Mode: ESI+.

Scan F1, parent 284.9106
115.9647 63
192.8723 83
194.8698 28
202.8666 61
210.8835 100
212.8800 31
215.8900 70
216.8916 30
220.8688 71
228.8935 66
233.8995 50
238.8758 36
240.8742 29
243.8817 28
Likely inorganic or metal-containing ion. Eluted at 679 s.

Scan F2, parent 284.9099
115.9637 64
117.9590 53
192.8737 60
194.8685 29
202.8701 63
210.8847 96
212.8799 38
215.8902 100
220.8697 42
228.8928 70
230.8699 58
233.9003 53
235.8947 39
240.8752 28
Likely inorganic or metal-containing ion. Eluted at 647 s.

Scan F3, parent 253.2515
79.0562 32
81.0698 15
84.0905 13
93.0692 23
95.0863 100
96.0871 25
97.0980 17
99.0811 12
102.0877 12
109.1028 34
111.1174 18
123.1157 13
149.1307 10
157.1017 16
Ion formula probably C17H33O+. Eluted at 530 s.
Peak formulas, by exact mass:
81.0698: C6H9+
93.0692: C7H9+
95.0863: C7H11+
99.0811: C6H11O+
109.1028: C8H13+
111.1174: C8H15+
123.1157: C9H15+

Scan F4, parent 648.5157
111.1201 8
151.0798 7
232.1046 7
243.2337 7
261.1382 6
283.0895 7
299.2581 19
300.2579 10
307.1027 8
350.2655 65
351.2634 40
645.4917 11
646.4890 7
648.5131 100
No confident formula. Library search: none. Eluted at 667 s.

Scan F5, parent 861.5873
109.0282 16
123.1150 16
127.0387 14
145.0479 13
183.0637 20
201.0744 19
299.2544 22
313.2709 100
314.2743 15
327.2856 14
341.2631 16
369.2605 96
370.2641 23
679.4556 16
No confident formula. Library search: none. Eluted at 617 s.

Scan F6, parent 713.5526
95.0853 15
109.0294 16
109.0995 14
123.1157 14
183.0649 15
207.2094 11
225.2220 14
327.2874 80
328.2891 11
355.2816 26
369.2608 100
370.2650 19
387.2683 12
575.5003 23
Ion formula probably C41H77O9+. This ion alone may not settle the call. Eluted at 631 s.
Peak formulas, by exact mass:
95.0853: C7H11+
109.0294: C6H5O2+
109.0995: C8H13+
123.1157: C9H15+
183.0649: C9H11O4+
207.2094: C15H27+
225.2220: C15H29O+
327.2874: C20H39O3+
355.2816: C21H39O4+
387.2683: C28H35O+
575.5003: C37H67O4+

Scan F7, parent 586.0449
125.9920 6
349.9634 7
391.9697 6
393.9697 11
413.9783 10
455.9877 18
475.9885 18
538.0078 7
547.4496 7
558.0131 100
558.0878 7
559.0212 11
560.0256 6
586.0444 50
Losses from the precursor: C2H4 to 558.0131. Formula candidates: C15H23N3NaO16P2+ 0.24. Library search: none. Eluted at 611 s.

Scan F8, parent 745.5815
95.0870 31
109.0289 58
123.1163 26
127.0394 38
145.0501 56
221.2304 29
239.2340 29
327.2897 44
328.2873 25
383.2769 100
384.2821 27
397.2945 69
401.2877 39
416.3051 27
Low-mass fragments fit 95.0870 C7H11+. No confident formula. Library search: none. Eluted at 652 s.

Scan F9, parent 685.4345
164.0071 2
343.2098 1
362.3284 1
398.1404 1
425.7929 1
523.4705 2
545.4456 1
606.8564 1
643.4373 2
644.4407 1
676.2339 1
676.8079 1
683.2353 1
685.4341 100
The ion is C42H63NaO4P+. This ion alone may not settle the call. Eluted at 690 s.

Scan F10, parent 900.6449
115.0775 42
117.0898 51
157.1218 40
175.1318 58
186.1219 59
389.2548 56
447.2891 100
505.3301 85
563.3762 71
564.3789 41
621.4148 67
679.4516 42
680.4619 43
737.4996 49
No confident formula. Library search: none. Eluted at 638 s.

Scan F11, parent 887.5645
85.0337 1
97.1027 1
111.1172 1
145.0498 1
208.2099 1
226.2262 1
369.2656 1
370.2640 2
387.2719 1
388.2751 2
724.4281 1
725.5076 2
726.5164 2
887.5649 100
Losses from the precursor: C6H10O5 to 725.5076. Low-mass fragments fit 111.1172 C8H15+, 97.1027 C7H13+. No confident formula. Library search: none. Eluted at 601 s.

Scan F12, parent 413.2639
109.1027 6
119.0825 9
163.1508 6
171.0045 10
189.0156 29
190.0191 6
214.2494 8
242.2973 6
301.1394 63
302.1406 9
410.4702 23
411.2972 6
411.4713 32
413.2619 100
Tentatively Dioctyl Phthalate, CCCCCCCCOC(=O)c1ccccc1C(=O)OCCCCCCCC or a related isomer (C24H38O4, [M+Na]+). Likely class: Benzene and substituted derivatives. Eluted at 567 s.
Ranked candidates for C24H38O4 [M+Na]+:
Dioctyl Phthalate, CCCCCCCCOC(=O)c1ccccc1C(=O)OCCCCCCCC, p=0.57
Diisooctyl phthalate, CC(C)CCCCCOC(=O)c1ccccc1C(=O)OCCCCCC(C)C, p=0.07
CCCCCCC(C)OC(=O)c1ccccc1C(=O)OC(C)CCCCCC, p=0.04
other, p=0.32
Peak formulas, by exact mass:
109.1027: C8H13+
189.0156: C8H6NaO4+
301.1394: C16H22NaO4+
413.2619: precursor

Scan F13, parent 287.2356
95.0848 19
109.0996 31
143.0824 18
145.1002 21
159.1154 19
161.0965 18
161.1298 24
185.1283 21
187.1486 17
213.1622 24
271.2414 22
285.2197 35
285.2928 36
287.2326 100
No confident formula. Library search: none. Eluted at 533 s.

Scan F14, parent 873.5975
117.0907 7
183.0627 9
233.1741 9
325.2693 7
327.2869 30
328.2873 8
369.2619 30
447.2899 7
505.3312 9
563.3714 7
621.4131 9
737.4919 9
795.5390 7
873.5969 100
No confident formula. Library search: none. Eluted at 622 s.

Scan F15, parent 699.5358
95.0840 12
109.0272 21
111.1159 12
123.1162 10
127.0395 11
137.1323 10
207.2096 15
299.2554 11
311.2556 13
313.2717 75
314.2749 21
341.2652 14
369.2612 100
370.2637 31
Low-mass fragments fit 111.1159 C8H15+. Formula candidates: C40H76O7P+ 0.14. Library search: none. Eluted at 616 s.

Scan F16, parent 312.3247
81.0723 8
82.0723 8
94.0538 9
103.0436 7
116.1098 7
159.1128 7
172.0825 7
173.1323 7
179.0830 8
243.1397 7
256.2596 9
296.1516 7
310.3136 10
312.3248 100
Ion formula probably C20H42NO+. A better scan would help confirm this. Eluted at 578 s.

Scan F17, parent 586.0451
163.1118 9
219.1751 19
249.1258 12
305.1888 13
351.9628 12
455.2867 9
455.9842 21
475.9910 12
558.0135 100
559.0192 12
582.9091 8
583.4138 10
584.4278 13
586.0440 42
Losses from the precursor: C2H4 to 558.0135. No confident formula. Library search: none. Eluted at 575 s.

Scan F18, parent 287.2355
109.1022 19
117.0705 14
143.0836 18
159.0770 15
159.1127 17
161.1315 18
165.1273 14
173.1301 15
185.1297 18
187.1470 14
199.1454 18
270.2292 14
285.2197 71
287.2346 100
Ion formula probably C20H31O+. Eluted at 617 s.

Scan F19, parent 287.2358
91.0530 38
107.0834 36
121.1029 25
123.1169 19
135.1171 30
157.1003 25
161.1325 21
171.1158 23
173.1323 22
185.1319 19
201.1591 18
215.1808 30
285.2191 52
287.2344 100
The ion is C20H31O+. Eluted at 535 s.
Peak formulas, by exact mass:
91.0530: C7H7+
121.1029: C9H13+
123.1169: C9H15+
135.1171: C10H15+
157.1003: C12H13+
161.1325: C12H17+
171.1158: C13H15+
173.1323: C13H17+
185.1319: C14H17+
215.1808: C16H23+
287.2344: precursor

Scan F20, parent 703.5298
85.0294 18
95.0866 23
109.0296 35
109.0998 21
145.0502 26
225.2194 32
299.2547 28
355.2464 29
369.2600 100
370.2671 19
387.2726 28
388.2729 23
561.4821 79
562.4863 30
C39H75O10+; most likely C39H74O10 as [M+H]+. No structure assigned. A better scan would help confirm this. Eluted at 592 s.
Peak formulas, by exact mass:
85.0294: C4H5O2+
95.0866: C7H11+
109.0296: C6H5O2+
109.0998: C8H13+
145.0502: C6H9O4+
225.2194: C15H29O+
299.2547: C18H35O3+
355.2464: C20H35O5+
387.2726: C21H39O6+
561.4821: C36H65O4+

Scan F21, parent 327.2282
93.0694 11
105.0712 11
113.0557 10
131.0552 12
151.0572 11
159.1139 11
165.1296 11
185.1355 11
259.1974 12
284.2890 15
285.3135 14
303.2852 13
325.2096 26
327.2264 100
Ion formula probably C20H32NaO2+. This ion alone may not settle the call. Eluted at 602 s.

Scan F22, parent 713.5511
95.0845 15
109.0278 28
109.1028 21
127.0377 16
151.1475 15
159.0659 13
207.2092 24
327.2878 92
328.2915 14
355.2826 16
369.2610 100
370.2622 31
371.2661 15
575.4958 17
Low-mass fragments fit 109.1028 C8H13+. No confident formula. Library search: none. Eluted at 633 s.

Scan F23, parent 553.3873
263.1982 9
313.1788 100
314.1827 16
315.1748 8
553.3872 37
Ion formula probably C30H58NaO5S+. Eluted at 621 s.
Ranked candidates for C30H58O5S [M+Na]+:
Didodecyl 3,3'-sulphinylbispropionate, CCCCCCCCCCCCOC(=O)CC[S+]([O-])CCC(=O)OCCCCCCCCCCCC, p=0.37
other, p=0.63
Peak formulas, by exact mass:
313.1788: C15H30NaO3S+
553.3872: precursor

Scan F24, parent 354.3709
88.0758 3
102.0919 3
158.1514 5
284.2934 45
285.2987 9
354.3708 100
Likely amylamine-C18:0, CCCCCCCCCCCCCCCCCC(=O)NCCCCC or a close isomer (C23H47NO, [M+H]+). Likely class: Fatty Acyls. Eluted at 591 s.
Ranked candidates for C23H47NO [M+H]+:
amylamine-C18:0, CCCCCCCCCCCCCCCCCC(=O)NCCCCC, p=0.21
N-(3-methylbutyl)octadecanamide, CCCCCCCCCCCCCCCCCC(=O)NCCC(C)C, p=0.10
other, p=0.69
Peak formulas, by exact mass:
88.0758: C4H10NO+
102.0919: C5H12NO+
284.2934: C18H38NO+
354.3708: precursor

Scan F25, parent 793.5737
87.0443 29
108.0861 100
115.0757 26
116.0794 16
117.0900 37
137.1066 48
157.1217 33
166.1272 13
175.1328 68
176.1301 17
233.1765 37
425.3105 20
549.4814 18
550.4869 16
Low-mass fragments fit 87.0443 C4H7O2+. No confident formula. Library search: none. Eluted at 593 s.

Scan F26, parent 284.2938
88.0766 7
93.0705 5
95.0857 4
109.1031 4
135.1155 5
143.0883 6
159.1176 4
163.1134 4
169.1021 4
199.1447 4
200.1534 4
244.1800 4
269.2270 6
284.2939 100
Ion formula probably C18H38NO+. A better scan would help confirm this. Eluted at 526 s.

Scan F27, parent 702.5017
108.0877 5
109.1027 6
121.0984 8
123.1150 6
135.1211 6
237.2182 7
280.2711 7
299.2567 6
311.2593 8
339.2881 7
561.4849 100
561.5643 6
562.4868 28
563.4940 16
Ion formula probably C38H73NO8P+. Likely class: Glycerophospholipids. Eluted at 558 s.
Peak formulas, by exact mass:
109.1027: C8H13+
123.1150: C9H15+
299.2567: C18H35O3+
311.2593: C19H35O3+
339.2881: C21H39O3+
561.4849: C36H65O4+

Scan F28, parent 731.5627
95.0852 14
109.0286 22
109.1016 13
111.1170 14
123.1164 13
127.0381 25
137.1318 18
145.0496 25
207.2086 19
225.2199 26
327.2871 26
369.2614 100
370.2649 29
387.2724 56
Ion formula probably C41H79O10+. Eluted at 623 s.
Peak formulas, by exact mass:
95.0852: C7H11+
109.0286: C6H5O2+
109.1016: C8H13+
111.1170: C8H15+
123.1164: C9H15+
127.0381: C6H7O3+
137.1318: C10H17+
145.0496: C6H9O4+
207.2086: C15H27+
225.2199: C15H29O+
327.2871: C20H39O3+

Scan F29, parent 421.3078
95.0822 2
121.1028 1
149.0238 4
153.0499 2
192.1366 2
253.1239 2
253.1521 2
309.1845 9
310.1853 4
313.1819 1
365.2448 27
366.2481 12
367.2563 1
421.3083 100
Losses from the precursor: C4H8 to 365.2448. Low-mass fragments fit 121.1028 C9H13+. Formula candidates: C24H41N2O4+ 0.11. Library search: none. Eluted at 613 s.

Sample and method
Source given for the study: environmental samples
Acquired on: maXis
Preparation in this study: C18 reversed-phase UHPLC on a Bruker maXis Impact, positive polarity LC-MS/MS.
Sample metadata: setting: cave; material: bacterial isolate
Dataset: Cave Bacteria Metabolic Profiling
